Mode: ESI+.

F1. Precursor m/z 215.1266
strong, above 20% of base peak	123.0804 151.0753 [C9H11O2+] 157.0264 84.9597 95.0854 [C7H11+] 176.9388 181.0864 [C10H13O3+] 215.1255 [C11H19O4+ precursor] 81.0701 [C6H9+] 158.9279 204.9336 155.1066 [C9H15O2+]
weak, below 20%	109.0646 [C7H9O+] 197.1167 [C11H17O3+] 105.0698 [C8H9+] 199.0974 [C10H15O4+] 127.1116 [C8H15O+] 71.0495 [C4H7O+]
Assignment: Best ion formula, uncertain: C11H19O4+. This ion alone may not settle the call. Retention time: 519 s.

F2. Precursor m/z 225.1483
strong, above 20% of base peak	207.1380 [C13H19O2+] 155.9748 99.0441 [C5H7O2+] 149.0961 [C10H13O+] 200.9722 123.0807 121.1010 71.0494 [C4H7O+] 119.0854 [C9H11+] 225.1472 [C13H21O3+ precursor] 95.0491 [C6H7O+] 137.0961 [C9H13O+] 177.9568 95.0855 [C7H11+] 81.0699 [C6H9+] 107.0855 [C8H11+]
weak, below 20%	111.0803 [C7H11O+] 207.1008
Assignment: C13H21O3+; most likely C13H20O3 as [M+H]+. No structure assigned. Retention time: 522 s.

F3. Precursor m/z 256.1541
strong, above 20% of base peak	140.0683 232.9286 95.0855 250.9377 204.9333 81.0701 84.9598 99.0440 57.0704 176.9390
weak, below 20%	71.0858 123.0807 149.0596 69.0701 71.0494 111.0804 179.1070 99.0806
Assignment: Best ion formula, uncertain: C13H22NO4+. This ion alone may not settle the call. Some main peaks are unassigned, so the spectrum may be mixed. Retention time: 525 s.

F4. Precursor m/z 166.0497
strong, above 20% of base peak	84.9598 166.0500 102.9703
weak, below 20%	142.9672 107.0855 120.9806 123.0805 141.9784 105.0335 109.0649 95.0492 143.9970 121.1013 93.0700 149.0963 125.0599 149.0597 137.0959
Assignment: Best ion formula, uncertain: C8H8NO3+. The call may need more than this one scan. Some main peaks are unassigned, so the spectrum may be mixed. Retention time: 520 s.

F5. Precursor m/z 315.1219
strong, above 20% of base peak	149.0598 [C9H9O2+ (*CCOC(=O)c1ccccc1)]
weak, below 20%	105.0335 [C7H5O+ benzoyl] 150.0632
Assignment: Likely Diethylene glycol dibenzoate, O=C(OCCOCCOC(=O)c1ccccc1)c1ccccc1 (C18H18O5, [M+H]+). Retention time: 521 s.
Structure candidates for C18H18O5 [M+H]+, most likely first: 0.84 Diethylene glycol dibenzoate, O=C(OCCOCCOC(=O)c1ccccc1)c1ccccc1 | 0.16 other

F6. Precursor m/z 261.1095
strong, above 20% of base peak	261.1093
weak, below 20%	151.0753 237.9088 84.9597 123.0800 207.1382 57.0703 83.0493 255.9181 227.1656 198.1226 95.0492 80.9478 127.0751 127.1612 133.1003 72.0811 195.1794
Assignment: Reads as inorganic or metal-containing ion. This scan alone may not settle the call. Retention time: 516 s.

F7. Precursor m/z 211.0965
strong, above 20% of base peak	149.0598 [C9H9O2+] 105.0335 [C7H5O+]
weak, below 20%	150.0632 106.0369 99.0441 95.0492
Assignment: Tentatively 2-(2-Hydroxyethoxy)ethyl benzoate, O=C(OCCOCCO)c1ccccc1 or a related isomer (C11H14O4, [M+H]+). Likely class: Benzene and substituted derivatives. Retention time: 521 s.
Structure candidates for C11H14O4 [M+H]+, most likely first: 0.45 2-(2-Hydroxyethoxy)ethyl benzoate, O=C(OCCOCCO)c1ccccc1 | 0.55 other

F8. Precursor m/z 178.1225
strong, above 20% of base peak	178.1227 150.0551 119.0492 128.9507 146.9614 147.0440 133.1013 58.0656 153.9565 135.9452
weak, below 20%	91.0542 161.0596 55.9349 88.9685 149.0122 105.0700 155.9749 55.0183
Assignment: C11H16NO+; most likely C11H15NO as [M+H]+. No structure assigned. Some main peaks are unassigned, so the spectrum may be mixed. Retention time: 512 s.

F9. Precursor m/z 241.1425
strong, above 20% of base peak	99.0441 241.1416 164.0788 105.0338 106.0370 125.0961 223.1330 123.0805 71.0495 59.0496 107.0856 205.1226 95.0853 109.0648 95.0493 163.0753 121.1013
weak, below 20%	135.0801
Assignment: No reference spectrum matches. No confident formula. Mass differences fit H2O to 223.1330, 2 H2O to 205.1226, C6H10O4 to 95.0853. By mass alone: 107.0856 C8H11+, 95.0853 C7H11+, 71.0495 C4H7O+, 59.0496 C3H7O+. Retention time: 512 s.

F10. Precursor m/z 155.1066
strong, above 20% of base peak	113.9637 95.0855 [C7H11+] 67.0546 [C5H7+] 109.1012 [C8H13+] 131.9742 72.9374 95.0491 [C6H7O+] 81.0701 [C6H9+] 93.0699 [C7H9+] 109.0648 [C7H9O+] 155.1068 [C9H15O2+ precursor] 85.0285 [C4H5O2+] 71.0495 [C4H7O+]
weak, below 20%	90.9477 55.0547 [C4H7+] 71.0859 [C5H11+] 137.0958 [C9H13O+] 99.0441 [C5H7O2+]
Assignment: Ion formula C9H15O2+; adduct and structure open. Retention time: 513 s.
Structure candidates, most likely first: 0.05 5-pentyl-3H-furan-2-one, CCCCCC1=CCC(=O)O1 as [M+H]+ | 0.05 4-oxononanoic acid, CCCCCC(=O)CCC(=O)O as [M+H-H2O]+ | 0.90 other

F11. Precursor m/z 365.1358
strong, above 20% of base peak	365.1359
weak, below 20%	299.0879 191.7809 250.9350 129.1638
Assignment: Likely CCCOC(=O)C1C2C=CC(C2)C1C(=O)OCC(=O)c1ccccc1 (C20H22O5, [M+Na]+). Retention time: 513 s.

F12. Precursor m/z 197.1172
strong, above 20% of base peak	151.0391 140.0706 179.0702 123.0804 125.0598 [C7H9O2+] 150.0550 178.0501 73.0287 [C3H5O2+] 151.0750 [C9H11O2+] 174.9849
weak, below 20%	85.0285 [C4H5O2+] 179.1058 [C11H15O2+] 137.0598 [C8H9O2+] 137.0963 [C9H13O+] 109.0646 [C7H9O+] 95.0855 [C7H11+] 95.0492 [C6H7O+] 133.1012 [C10H13+]
Assignment: Ion formula C11H17O3+; adduct and structure open. Retention time: 516 s.

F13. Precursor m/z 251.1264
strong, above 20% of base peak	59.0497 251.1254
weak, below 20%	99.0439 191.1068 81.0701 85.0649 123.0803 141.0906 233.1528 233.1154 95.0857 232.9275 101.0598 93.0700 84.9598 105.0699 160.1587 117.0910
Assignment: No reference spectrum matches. Formula candidates: C14H19O4+ (score 0.44, explains 67%). Mass differences fit H2O to 233.1154. By mass alone: 105.0699 C8H9+, 95.0857 C7H11+, 93.0700 C7H9+, 85.0649 C5H9O+, 81.0701 C6H9+, 59.0497 C3H7O+. Retention time: 520 s.

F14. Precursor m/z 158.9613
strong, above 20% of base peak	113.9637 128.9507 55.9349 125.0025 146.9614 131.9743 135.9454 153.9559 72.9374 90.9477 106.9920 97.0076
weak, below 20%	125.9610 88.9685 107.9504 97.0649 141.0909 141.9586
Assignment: Reads as inorganic or metal-containing ion. Retention time: 508 s.

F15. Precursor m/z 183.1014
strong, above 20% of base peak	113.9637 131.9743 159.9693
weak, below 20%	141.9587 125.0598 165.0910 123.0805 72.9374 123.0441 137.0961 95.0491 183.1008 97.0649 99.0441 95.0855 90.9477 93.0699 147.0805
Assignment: C10H15O3+; most likely C10H14O3 as [M+H]+. No structure assigned. Some main peaks are unassigned, so the spectrum may be mixed. Retention time: 509 s.

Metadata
Source: Homo sapiens
MS platform: Q Exactive
Sample: extract: ethanol-water (9:1); time: day 3; material: oral cavity swab; method: C18 reverse phase, positive ESI, Q Exactive
Keywords: SEED, untargeted metabolomics, fecal
